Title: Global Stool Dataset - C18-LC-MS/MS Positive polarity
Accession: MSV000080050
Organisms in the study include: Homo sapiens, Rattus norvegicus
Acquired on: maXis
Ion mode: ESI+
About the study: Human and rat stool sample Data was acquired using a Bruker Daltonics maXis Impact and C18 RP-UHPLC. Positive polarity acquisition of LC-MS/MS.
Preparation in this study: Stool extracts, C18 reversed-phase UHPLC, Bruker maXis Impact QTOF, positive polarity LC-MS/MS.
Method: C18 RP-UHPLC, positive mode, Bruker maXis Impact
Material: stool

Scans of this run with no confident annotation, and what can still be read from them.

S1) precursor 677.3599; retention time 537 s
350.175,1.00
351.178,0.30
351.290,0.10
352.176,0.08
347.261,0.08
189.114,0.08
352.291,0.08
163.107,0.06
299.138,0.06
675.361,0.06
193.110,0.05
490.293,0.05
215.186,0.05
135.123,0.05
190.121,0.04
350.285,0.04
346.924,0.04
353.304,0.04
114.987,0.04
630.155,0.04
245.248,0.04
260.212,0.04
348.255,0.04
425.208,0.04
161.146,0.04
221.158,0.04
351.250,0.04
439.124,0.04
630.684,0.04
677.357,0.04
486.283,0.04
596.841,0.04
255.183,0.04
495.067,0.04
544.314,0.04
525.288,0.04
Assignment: [2M+Na]+ of C20H25NO3; best candidate, uncertain: Retrofractamide A, CC(C)CNC(=O)C=CC=CCCC=Cc1ccc2c(c1)OCO2. This ion alone may not settle the call.

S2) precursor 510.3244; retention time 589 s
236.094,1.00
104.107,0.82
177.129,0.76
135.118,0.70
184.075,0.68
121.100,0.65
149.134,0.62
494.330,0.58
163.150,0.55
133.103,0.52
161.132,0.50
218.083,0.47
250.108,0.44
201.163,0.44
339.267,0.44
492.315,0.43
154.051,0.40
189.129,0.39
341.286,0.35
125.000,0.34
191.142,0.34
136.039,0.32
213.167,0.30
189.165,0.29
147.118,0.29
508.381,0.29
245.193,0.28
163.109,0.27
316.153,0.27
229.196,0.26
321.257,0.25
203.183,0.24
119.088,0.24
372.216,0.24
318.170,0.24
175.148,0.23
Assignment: Mass differences fit H2O to 492.315. Tentative formulas, best first: C31H44NO5+ (score 0.67, explains 91%); C24H49NO8P+ (score 0.31, explains 100%). Assuming C31H44NO5+: main product ions: 236.094 C12H14NO4+, 104.107 C5H14NO+. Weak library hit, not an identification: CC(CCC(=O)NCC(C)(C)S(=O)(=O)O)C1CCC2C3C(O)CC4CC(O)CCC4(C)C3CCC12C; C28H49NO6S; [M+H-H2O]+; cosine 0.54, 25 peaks.

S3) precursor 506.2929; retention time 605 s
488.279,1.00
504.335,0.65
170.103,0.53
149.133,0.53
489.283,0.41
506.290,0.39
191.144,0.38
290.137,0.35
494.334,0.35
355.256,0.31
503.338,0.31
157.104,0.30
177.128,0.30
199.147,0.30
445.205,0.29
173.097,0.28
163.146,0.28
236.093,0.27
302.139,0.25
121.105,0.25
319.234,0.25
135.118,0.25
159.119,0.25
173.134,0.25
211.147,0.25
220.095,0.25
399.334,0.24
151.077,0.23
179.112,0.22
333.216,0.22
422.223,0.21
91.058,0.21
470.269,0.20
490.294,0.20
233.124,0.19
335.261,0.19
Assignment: Mass differences fit H2O to 488.279, 2 H2O to 470.269. Fragments with one fitting formula: 135.118 C10H15+. Formula: undetermined. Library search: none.

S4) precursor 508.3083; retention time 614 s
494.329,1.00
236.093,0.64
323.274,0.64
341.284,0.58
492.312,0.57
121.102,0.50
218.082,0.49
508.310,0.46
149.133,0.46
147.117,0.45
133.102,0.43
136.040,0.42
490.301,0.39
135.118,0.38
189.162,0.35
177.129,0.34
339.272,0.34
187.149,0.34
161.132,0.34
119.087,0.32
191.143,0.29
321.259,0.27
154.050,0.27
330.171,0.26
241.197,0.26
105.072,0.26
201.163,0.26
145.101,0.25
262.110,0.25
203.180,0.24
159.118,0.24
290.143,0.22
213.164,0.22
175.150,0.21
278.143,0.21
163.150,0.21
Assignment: Fragments with one fitting formula: 163.150 C12H19+, 135.118 C10H15+, 119.087 C9H11+. Formula: undetermined. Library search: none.

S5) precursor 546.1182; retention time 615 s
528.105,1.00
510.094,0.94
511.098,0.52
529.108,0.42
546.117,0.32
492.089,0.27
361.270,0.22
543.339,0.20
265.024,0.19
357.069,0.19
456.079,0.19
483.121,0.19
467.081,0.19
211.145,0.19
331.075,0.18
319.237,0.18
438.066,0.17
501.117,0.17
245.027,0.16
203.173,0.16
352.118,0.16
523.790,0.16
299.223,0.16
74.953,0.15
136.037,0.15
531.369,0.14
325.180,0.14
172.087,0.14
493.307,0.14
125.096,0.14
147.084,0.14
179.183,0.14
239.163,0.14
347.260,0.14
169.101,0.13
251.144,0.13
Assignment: Mass differences fit H2O to 528.105, 2 H2O to 510.094, 3 H2O to 492.089. Tentative formulas, best first: C27H20N3O10+ (score 0.20, explains 83%). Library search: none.

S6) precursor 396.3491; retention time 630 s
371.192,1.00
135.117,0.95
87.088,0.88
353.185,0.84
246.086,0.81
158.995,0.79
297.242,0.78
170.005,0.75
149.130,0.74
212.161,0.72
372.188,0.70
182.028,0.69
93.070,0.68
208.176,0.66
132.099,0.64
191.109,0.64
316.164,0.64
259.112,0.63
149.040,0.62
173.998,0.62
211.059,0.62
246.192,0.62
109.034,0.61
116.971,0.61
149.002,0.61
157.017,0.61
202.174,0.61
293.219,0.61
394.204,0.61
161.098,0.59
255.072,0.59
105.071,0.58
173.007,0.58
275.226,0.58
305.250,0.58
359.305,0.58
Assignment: Best ion formula, uncertain: C24H46NO3+. This scan alone may not settle the call.

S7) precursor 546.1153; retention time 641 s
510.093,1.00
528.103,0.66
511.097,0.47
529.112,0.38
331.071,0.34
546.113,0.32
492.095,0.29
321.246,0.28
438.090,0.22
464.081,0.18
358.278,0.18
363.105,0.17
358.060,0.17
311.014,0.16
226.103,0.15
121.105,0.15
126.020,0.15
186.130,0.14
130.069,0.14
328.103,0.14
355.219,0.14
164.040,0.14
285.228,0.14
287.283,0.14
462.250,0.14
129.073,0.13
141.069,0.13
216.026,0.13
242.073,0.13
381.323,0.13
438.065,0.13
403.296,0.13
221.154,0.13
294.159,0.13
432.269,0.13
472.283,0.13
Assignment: Mass differences fit H2O to 528.103, 2 H2O to 510.093. Tentative formulas, best first: C21H24NO16+ (score 0.47, explains 79%). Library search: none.

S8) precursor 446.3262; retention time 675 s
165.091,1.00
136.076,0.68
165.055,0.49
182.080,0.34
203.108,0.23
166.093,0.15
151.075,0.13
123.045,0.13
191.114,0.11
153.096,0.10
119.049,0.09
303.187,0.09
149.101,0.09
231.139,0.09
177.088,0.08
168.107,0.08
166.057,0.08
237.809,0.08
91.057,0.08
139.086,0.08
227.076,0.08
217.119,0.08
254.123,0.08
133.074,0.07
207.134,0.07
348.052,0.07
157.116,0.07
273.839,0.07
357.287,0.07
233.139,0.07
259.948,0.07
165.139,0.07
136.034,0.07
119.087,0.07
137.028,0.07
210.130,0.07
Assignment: Fragments: 165.091 C10H13O2+, 136.076 C8H10NO+. Best ion formula, uncertain: C27H44NO4+.
